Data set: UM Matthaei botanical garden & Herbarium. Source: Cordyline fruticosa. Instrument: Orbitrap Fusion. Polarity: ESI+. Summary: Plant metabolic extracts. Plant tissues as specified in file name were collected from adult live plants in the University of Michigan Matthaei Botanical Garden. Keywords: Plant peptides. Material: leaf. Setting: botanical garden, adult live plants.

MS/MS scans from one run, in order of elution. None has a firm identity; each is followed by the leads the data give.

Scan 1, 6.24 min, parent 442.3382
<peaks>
(57.034,87) "C3H5O+"
(59.050,1000) "C3H7O+"
(99.081,32)
(101.096,23)
(115.076,49) "C6H11O2+"
(117.091,599) "C6H13O2+"
(137.060,23)
(175.133,230) "C9H19O3+"
(233.175,59) "C12H25O4+"
(425.311,51) "C21H45O8+"
</peaks>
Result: [M+NH4]+ of C21H44O8, probably PPG (7), CC(O)COC(C)COC(C)COC(C)COC(C)COC(C)COC(C)CO. Class: Organooxygen compounds.
Possible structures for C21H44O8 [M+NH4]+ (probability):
- 86% PPG (7), CC(O)COC(C)COC(C)COC(C)COC(C)COC(C)COC(C)CO
- 3% CC(O)COCC(C)OCC(C)OCC(C)OCC(C)OCC(C)OCC(C)O
- 11% something else

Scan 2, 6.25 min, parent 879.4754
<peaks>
(97.029,64) "C5H5O2+"
(123.044,74) "C7H7O2+"
(127.039,109)
(141.055,316) "C7H9O3+"
(147.116,65) "C11H15+"
(159.065,501) "C7H11O4+"
(251.179,92) "C19H23+"
(253.195,1000) "C19H25+"
(271.205,541) "C19H27O+"
(283.241,107) "C21H31+"
(285.097,73) "C13H17O7+"
(301.250,71)
(303.108,91) "C13H19O8+"
(379.299,95) "C27H39O+"
(397.310,195) "C27H41O2+"
(433.258,161) "C25H37O6+"
(555.294,121) "C32H43O8+"
(573.307,646) "C32H45O9+"
</peaks>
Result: Ion formula probably C46H71O16+. This scan alone may not settle the call.

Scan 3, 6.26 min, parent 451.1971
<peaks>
(67.055,156) "C5H7+"
(81.070,427) "C6H9+"
(93.070,165) "C7H9+"
(95.086,540) "C7H11+"
(97.065,162) "C6H9O+"
(105.070,161) "C8H9+"
(119.086,265) "C9H11+"
(133.101,197) "C10H13+"
(137.133,137) "C10H17+"
(147.044,172) "C9H7O2+"
(161.133,761) "C12H17+"
(163.039,380) "C9H7O3+"
(179.143,509) "C12H19O+"
(191.034,1000) "C10H7O4+"
(193.049,235) "C10H9O4+"
(209.044,334) "C10H9O5+"
(219.029,372) "C11H7O5+"
(255.049,140) "C11H11O7+"
</peaks>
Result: Ion formula probably C23H31O9+.

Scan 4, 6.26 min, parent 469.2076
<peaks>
(81.070,237) "C6H9+"
(85.066,84) "C5H9O+"
(95.086,444) "C7H11+"
(97.066,135) "C6H9O+"
(99.081,96) "C6H11O+"
(105.070,119) "C8H9+"
(119.086,204) "C9H11+"
(133.102,135) "C10H13+"
(135.117,138) "C10H15+"
(137.133,141) "C10H17+"
(161.132,1000) "C12H17+"
(163.038,205) "C9H7O3+"
(179.143,913) "C12H19O+"
(191.033,78) "C10H7O4+"
(197.153,469) "C12H21O2+"
(209.044,186) "C10H9O5+"
(215.165,123) "C12H23O3+"
(255.052,67)
</peaks>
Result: Ion formula probably C23H33O10+. Another ion of the same compound would help confirm this.

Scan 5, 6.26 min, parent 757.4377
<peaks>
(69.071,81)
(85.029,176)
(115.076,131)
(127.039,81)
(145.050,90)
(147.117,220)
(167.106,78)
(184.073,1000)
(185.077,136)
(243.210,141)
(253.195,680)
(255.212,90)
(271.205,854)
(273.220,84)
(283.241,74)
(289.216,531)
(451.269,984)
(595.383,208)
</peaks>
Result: Neutral losses: C6H10O5 to 595.383. Candidate ion formulas, none certain: C39H65O14+ (96% of fragment height). Top candidate: [M+H]+ of C39H64O14. If C39H65O14+: peaks explained: 595.383 C33H55O9+, 451.269 C25H39O7+, 289.216 C19H29O2+, 283.241 C21H31+, 273.220 C19H29O+, 271.205 C19H27O+, 255.212 C19H27+, 253.195 C19H25+, 243.210 C18H27+, 167.106 C10H15O2+, 147.117 C11H15+, 145.050 C6H9O4+, 115.076 C6H11O2+, 85.029 C4H5O2+, 69.071 C5H9+.

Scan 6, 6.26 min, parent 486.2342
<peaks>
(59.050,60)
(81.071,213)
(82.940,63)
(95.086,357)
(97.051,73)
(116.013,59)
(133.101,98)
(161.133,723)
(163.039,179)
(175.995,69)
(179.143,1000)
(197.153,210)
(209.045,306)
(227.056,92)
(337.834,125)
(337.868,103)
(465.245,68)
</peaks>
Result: Candidate ion formulas, none certain: C23H36NO10+ (76% of fragment height). Top candidate: [M+NH4]+ of C23H32O10. If C23H36NO10+: main product ions: 227.056 C10H11O6+, 209.045 C10H9O5+, 197.153 C12H21O2+, 179.143 C12H19O+, 163.039 C9H7O3+, 161.133 C12H17+, 133.101 C10H13+, 95.086 C7H11+, 81.071 C6H9+, 59.050 C3H7O+.

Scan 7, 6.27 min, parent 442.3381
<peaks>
(57.034,90) "C3H5O+"
(59.050,1000) "C3H7O+"
(99.081,40)
(101.097,35)
(115.076,71) "C6H11O2+"
(117.091,576) "C6H13O2+"
(175.133,197) "C9H19O3+"
(233.175,62) "C12H25O4+"
(425.310,52) "C21H45O8+"
</peaks>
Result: [M+NH4]+ of C21H44O8, probably PPG (7), CC(O)COC(C)COC(C)COC(C)COC(C)COC(C)COC(C)CO.
Possible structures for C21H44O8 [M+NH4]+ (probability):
- 86% PPG (7), CC(O)COC(C)COC(C)COC(C)COC(C)COC(C)COC(C)CO
- 3% CC(O)COCC(C)OCC(C)OCC(C)OCC(C)OCC(C)OCC(C)O
- 11% something else

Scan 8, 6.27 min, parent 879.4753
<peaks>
(123.044,50) "C7H7O2+"
(127.039,95)
(141.055,273) "C7H9O3+"
(147.117,66) "C11H15+"
(157.101,58) "C12H13+"
(159.065,486) "C7H11O4+"
(253.195,1000) "C19H25+"
(253.222,47)
(255.212,42) "C19H27+"
(269.190,44) "C19H25O+"
(271.205,664) "C19H27O+"
(285.097,99) "C13H17O7+"
(303.106,43)
(379.302,38)
(397.311,88) "C27H41O2+"
(415.321,57) "C27H43O3+"
(433.260,66) "C25H37O6+"
(573.306,232) "C32H45O9+"
</peaks>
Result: Ion formula probably C46H71O16+. This scan alone may not settle the call.

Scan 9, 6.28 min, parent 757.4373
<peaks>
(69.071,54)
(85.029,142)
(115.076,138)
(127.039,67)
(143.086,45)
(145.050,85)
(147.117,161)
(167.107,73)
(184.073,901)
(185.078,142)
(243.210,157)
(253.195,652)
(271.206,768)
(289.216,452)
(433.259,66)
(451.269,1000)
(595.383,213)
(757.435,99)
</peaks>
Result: Neutral losses: C6H10O5 to 595.383. Candidate ion formulas, none certain: C39H65O14+ (93% of fragment height). Top candidate: [M+H]+ of C39H64O14. If C39H65O14+: assigned ions: 595.383 C33H55O9+, 451.269 C25H39O7+, 433.259 C25H37O6+, 289.216 C19H29O2+, 271.206 C19H27O+, 253.195 C19H25+, 243.210 C18H27+, 167.107 C10H15O2+, 147.117 C11H15+, 145.050 C6H9O4+, 143.086 C11H11+, 115.076 C6H11O2+, 85.029 C4H5O2+, 69.071 C5H9+.

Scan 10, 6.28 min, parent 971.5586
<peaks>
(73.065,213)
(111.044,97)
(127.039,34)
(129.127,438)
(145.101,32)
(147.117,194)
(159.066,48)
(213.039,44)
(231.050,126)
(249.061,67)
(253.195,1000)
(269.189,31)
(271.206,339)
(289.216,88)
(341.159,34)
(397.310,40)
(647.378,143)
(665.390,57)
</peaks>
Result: By mass alone: 147.117 C11H15+, 129.127 C8H17O+, 111.044 C6H7O2+, 73.065 C4H9O+.

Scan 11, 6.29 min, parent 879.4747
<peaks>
(115.076,43) "C6H11O2+"
(123.045,37)
(127.039,61)
(141.055,177) "C7H9O3+"
(147.117,37)
(157.102,48) "C12H13+"
(159.065,301) "C7H11O4+"
(159.117,41) "C12H15+"
(253.195,1000) "C19H25+"
(255.209,34)
(271.205,466) "C19H27O+"
(283.245,34)
(285.097,75) "C13H17O7+"
(303.108,29)
(397.311,94) "C27H41O2+"
(415.323,37)
(555.297,31)
(573.307,95) "C32H45O9+"
</peaks>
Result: Ion formula probably C46H71O16+. This scan alone may not settle the call.

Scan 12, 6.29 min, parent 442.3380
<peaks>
(57.034,91) "C3H5O+"
(59.050,1000) "C3H7O+"
(99.081,27)
(101.097,43) "C6H13O+"
(115.076,49) "C6H11O2+"
(117.091,578) "C6H13O2+"
(149.187,22)
(175.133,215) "C9H19O3+"
(233.175,70) "C12H25O4+"
(307.341,27)
(337.904,30)
(425.312,35)
(437.077,25)
</peaks>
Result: [M+NH4]+ of C21H44O8, probably PPG (7), CC(O)COC(C)COC(C)COC(C)COC(C)COC(C)COC(C)CO.
Possible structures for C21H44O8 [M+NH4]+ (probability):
- 86% PPG (7), CC(O)COC(C)COC(C)COC(C)COC(C)COC(C)COC(C)CO
- 3% CC(O)COCC(C)OCC(C)OCC(C)OCC(C)OCC(C)OCC(C)O
- 11% something else

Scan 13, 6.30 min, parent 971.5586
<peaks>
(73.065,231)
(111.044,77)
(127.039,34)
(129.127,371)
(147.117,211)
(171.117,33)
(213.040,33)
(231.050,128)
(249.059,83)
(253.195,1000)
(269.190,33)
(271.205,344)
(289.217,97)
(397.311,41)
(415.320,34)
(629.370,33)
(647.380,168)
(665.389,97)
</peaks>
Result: By mass alone: 147.117 C11H15+, 129.127 C8H17O+, 111.044 C6H7O2+, 73.065 C4H9O+.

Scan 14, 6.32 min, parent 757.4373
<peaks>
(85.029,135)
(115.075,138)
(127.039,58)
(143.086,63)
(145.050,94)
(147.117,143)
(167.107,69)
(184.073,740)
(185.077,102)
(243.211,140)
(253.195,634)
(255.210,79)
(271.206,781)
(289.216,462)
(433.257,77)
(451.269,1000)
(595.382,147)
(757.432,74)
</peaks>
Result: Neutral losses: C6H10O5 to 595.382. Candidate ion formulas, none certain: C39H65O14+ (96% of fragment height). Top candidate: [M+H]+ of C39H64O14. If C39H65O14+: assigned ions: 595.382 C33H55O9+, 451.269 C25H39O7+, 433.257 C25H37O6+, 289.216 C19H29O2+, 271.206 C19H27O+, 255.210 C19H27+, 253.195 C19H25+, 243.211 C18H27+, 167.107 C10H15O2+, 147.117 C11H15+, 145.050 C6H9O4+, 143.086 C11H11+, 115.075 C6H11O2+, 85.029 C4H5O2+.

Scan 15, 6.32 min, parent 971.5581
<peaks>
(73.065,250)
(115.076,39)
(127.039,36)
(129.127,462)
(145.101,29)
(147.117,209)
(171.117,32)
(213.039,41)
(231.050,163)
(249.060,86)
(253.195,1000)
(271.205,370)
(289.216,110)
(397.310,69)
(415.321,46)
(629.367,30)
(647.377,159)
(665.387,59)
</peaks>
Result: By mass alone: 147.117 C11H15+, 129.127 C8H17O+, 73.065 C4H9O+.

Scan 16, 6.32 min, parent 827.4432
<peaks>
(85.029,141) "C4H5O2+"
(97.029,37)
(109.029,39)
(115.075,34)
(127.039,155)
(145.049,93) "C6H9O4+"
(147.117,74) "C11H15+"
(159.029,52) "C6H7O5+"
(161.132,35)
(231.050,49) "C9H11O7+"
(255.210,1000) "C19H27+"
(273.221,472) "C19H29O+"
(399.325,72) "C27H43O2+"
(417.336,105) "C27H45O3+"
(435.275,157) "C25H39O6+"
(521.276,134) "C28H41O9+"
(579.387,106) "C33H55O8+"
(665.388,76) "C36H57O11+"
</peaks>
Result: C42H67O16+; most likely C42H66O16 as [M+H]+. No structure assigned.

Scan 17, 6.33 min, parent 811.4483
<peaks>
(75.045,69) "C3H7O2+"
(81.033,48) "C5H5O+"
(85.029,113) "C4H5O2+"
(105.018,53) "C3H5O4+"
(129.055,51) "C6H9O3+"
(147.117,59) "C11H15+"
(255.210,1000) "C19H27+"
(273.220,125) "C19H29O+"
(354.021,51)
(399.325,91) "C27H43O2+"
(504.203,63)
(521.276,330) "C28H41O9+"
(665.388,61) "C36H57O11+"
(681.821,60)
(747.138,95)
</peaks>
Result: Ion formula probably C42H67O15+.
Possible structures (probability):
- 6% CC1CCC2(OC1)OC1CC3C4CCC5CC(OC6OC(OC7OCC(O)C(O)C7O)C(OC7OCC(O)C(O)C7O)C(O)C6O)CCC5(C)C4CCC3(C)C1C2C as [M+H-H2O]+
- 4% CC1CCC2(OC1)OC1CC3C4CCC5CC(OC6OC(COC(=O)CC(=O)O)C(OC7OC(C)C(O)C(O)C7O)C(O)C6O)CCC5(C)C4CCC3(C)C1C2C as [M+H]+ (in silico)
- 3% CC1CCC2(OC1)OC1CC3C4CCC5CC(OC6OC(C)C(OC7OC(COC(=O)CC(=O)O)C(O)C(O)C7O)C(O)C6O)CCC5(C)C4CCC3(C)C1C2C as [M+H]+ (in silico)
- 87% something else

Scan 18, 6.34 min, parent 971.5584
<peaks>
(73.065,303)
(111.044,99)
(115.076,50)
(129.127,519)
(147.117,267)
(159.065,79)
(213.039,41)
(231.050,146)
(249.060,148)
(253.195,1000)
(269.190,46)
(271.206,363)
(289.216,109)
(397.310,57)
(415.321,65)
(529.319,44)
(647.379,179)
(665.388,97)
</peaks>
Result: By mass alone: 147.117 C11H15+, 129.127 C8H17O+, 115.076 C6H11O2+, 111.044 C6H7O2+, 73.065 C4H9O+.

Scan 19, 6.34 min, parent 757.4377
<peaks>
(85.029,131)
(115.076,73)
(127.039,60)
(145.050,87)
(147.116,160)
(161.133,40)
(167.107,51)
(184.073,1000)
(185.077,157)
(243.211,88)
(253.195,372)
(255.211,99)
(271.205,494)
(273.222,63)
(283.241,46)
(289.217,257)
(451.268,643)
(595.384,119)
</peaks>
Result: Neutral losses: C6H10O5 to 595.384. Candidate ion formulas, none certain: C39H65O14+ (90% of fragment height). Top candidate: [M+H]+ of C39H64O14. If C39H65O14+: fragment formulas: 595.384 C33H55O9+, 451.268 C25H39O7+, 289.217 C19H29O2+, 273.222 C19H29O+, 271.205 C19H27O+, 255.211 C19H27+, 253.195 C19H25+, 243.211 C18H27+, 167.107 C10H15O2+, 161.133 C12H17+, 147.116 C11H15+, 145.050 C6H9O4+, 115.076 C6H11O2+, 85.029 C4H5O2+.

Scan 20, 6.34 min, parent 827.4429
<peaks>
(85.029,136) "C4H5O2+"
(103.064,50)
(109.028,48) "C6H5O2+"
(127.039,183)
(145.049,103) "C6H9O4+"
(156.893,46)
(161.133,61) "C12H17+"
(203.217,50)
(222.038,49)
(255.210,1000) "C19H27+"
(273.222,343) "C19H29O+"
(323.390,57)
(399.327,69) "C27H43O2+"
(417.336,141) "C27H45O3+"
(521.271,239)
(639.838,58)
(665.386,85)
(770.831,61)
</peaks>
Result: C42H67O16+; most likely C42H66O16 as [M+H]+. No structure assigned.

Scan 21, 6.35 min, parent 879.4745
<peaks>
(109.065,41) "C7H9O+"
(123.044,48) "C7H7O2+"
(127.039,83)
(141.055,202) "C7H9O3+"
(147.117,44) "C11H15+"
(159.065,398) "C7H11O4+"
(251.179,84) "C19H23+"
(253.195,1000) "C19H25+"
(271.206,441) "C19H27O+"
(285.097,79) "C13H17O7+"
(303.108,47) "C13H19O8+"
(379.299,44)
(397.310,48)
(415.320,59)
(433.258,185)
(537.283,43) "C30H42NaO7+"
(555.294,78) "C30H44NaO8+"
(573.306,703)
</peaks>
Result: Ion formula probably C44H72NaO16+. This scan alone may not settle the call.

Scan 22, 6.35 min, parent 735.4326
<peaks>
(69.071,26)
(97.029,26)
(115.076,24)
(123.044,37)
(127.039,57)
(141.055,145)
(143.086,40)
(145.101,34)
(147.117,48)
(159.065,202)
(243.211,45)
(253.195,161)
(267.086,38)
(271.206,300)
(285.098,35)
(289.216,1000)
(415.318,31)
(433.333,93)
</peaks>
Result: Candidate ion formulas, none certain: C40H63O12+ (97% of fragment height). Top candidate: [M+H]+ of C40H62O12. If C40H63O12+: assigned ions: 433.333 C27H45O4+, 289.216 C19H29O2+, 271.206 C19H27O+, 253.195 C19H25+, 243.211 C18H27+, 159.065 C7H11O4+, 147.117 C11H15+, 143.086 C11H11+, 141.055 C7H9O3+.

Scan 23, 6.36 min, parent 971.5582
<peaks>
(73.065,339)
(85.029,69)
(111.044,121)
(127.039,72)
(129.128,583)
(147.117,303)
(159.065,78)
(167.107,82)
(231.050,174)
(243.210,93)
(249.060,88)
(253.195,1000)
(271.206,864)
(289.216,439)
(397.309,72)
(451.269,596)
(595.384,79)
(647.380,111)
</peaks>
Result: By mass alone: 147.117 C11H15+, 129.128 C8H17O+, 111.044 C6H7O2+, 85.029 C4H5O2+, 73.065 C4H9O+.

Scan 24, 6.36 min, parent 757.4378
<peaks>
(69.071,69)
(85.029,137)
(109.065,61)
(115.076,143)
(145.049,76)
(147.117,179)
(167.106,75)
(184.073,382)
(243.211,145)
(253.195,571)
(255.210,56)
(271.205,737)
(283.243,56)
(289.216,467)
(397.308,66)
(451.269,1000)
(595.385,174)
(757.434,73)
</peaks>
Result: Neutral losses: C6H10O5 to 595.385. Candidate ion formulas, none certain: C39H65O14+ (94% of fragment height). Top candidate: [M+H]+ of C39H64O14. If C39H65O14+: assigned ions: 595.385 C33H55O9+, 451.269 C25H39O7+, 289.216 C19H29O2+, 283.243 C21H31+, 271.205 C19H27O+, 255.210 C19H27+, 253.195 C19H25+, 243.211 C18H27+, 167.106 C10H15O2+, 147.117 C11H15+, 145.049 C6H9O4+, 115.076 C6H11O2+, 109.065 C7H9O+, 85.029 C4H5O2+, 69.071 C5H9+. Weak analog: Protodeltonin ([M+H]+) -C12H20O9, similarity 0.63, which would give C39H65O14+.

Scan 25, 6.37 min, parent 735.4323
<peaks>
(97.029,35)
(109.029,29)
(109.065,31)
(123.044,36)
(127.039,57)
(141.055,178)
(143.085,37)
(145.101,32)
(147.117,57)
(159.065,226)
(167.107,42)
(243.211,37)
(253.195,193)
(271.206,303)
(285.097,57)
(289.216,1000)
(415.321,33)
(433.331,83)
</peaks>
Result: Candidate ion formulas, none certain: C40H63O12+ (100% of fragment height). Top candidate: [M+H]+ of C40H62O12. If C40H63O12+: fragment formulas: 433.331 C27H45O4+, 289.216 C19H29O2+, 285.097 C13H17O7+, 271.206 C19H27O+, 253.195 C19H25+, 167.107 C10H15O2+, 159.065 C7H11O4+, 147.117 C11H15+, 141.055 C7H9O3+.
